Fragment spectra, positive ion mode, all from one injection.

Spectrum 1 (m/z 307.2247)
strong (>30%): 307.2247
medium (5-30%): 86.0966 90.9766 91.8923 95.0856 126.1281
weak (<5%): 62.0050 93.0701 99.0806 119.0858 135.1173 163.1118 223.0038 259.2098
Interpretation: Small ions: 126.1281 C8H16N+, 99.0806 C6H11O+, 95.0856 C7H11+, 93.0701 C7H9+, 86.0966 C5H12N+. No confident formula. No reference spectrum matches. Retention 4.8 min.

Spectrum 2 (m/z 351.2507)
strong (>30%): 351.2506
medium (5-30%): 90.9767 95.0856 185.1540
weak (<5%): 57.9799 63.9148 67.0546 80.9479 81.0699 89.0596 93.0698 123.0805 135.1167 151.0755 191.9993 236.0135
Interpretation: Small ions: 135.1167 C10H15+, 123.0805 C8H11O+, 95.0856 C7H11+, 93.0698 C7H9+, 89.0596 C4H9O2+, 81.0699 C6H9+, 67.0546 C5H7+. No confident formula. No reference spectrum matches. Retention 4.8 min.

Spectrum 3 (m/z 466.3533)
strong (>30%): 84.0809 [C5H10N+] 130.0866 [C6H12NO2+] 189.1237 395.2949 [C27H39O2+ (loss of H9NO3)] 413.3051 [C27H41O3+ (loss of 2 H2O + NH3)]
medium (5-30%): 69.0703 [C5H9+] 81.0701 [C6H9+] 93.0700 [C7H9+] 95.0493 [C6H7O+] 95.0856 [C7H11+] 97.1013 [C7H13+] 107.0858 [C8H11+] 109.1014 [C8H13+] 121.1014 [C9H13+] 126.0918 [C7H12NO+] 128.0708 [C6H10NO2+] 128.1075 [C7H14NO+] 131.0858 [C10H11+] 143.0858 [C11H11+] 145.1016 [C11H13+] 147.1129 169.1016 [C13H13+] 171.1172 [C13H15+] 172.0969 [C8H14NO3+] 173.1329 [C13H17+] 225.1642 [C17H21+] 251.1796 [C19H23+] 287.2007 295.2060 313.2162 377.2840 [C27H37O+ (loss of H11NO4)] 395.3184 396.2990 414.3091 431.3167 [C27H43O4+ (loss of H2O + NH3)] 432.3192
Interpretation: Ion C27H48NO5+, likely [M+H]+ of C27H47NO5; structure open. This scan alone may not settle the call. (p = 0.79). Retention 4.8 min.

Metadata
Species: Homo sapiens
Mass spectrometer: Q Exactive
Study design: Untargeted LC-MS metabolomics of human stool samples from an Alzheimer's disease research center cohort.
Material: stool
Dataset: U19 Stanford ADRC Samples
